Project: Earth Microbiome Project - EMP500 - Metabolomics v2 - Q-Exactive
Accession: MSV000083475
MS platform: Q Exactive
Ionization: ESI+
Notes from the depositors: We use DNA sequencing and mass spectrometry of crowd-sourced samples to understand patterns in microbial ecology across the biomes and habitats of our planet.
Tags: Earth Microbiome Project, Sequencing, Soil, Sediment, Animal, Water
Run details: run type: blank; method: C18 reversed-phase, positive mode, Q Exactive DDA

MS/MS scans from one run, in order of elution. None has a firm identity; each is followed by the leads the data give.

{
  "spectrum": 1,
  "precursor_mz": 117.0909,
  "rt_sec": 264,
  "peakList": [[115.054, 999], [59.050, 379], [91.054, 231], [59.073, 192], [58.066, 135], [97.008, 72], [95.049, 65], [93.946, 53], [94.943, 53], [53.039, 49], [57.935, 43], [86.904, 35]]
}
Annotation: Composition C6H13O2+; not identified further. A better scan would help confirm this.

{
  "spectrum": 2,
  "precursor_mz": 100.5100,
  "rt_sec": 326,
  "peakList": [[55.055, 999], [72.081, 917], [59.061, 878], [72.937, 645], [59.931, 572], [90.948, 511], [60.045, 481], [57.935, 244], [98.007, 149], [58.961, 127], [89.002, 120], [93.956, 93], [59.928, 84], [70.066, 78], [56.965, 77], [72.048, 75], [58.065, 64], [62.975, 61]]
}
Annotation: Not annotated.

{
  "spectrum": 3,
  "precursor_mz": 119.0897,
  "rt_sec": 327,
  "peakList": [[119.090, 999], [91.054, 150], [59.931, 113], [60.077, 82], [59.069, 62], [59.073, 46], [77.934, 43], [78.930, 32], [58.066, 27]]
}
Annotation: Neutral losses: C2H4O2 to 59.069.

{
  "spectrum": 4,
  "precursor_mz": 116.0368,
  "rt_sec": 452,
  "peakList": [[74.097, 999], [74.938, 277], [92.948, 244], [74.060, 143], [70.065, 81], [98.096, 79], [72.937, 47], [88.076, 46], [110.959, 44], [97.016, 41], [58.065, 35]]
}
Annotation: No confident match or formula.

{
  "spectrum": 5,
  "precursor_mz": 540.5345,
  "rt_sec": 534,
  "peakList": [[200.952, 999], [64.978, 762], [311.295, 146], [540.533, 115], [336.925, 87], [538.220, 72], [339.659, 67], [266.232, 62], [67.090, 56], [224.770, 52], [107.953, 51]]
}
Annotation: Reads as inorganic or metal-containing ion.

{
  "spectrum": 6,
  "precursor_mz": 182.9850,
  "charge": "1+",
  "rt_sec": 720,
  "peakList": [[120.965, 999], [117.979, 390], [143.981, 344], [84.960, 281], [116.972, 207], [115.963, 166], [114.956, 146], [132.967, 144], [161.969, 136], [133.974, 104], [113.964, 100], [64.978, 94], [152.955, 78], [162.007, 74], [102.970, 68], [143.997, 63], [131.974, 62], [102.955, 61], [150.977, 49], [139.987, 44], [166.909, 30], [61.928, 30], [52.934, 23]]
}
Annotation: Reads as inorganic or metal-containing ion.

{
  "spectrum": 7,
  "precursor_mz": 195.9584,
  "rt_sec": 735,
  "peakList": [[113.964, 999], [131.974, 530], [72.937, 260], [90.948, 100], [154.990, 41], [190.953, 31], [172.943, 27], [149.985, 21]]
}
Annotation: Reads as inorganic or metal-containing ion.
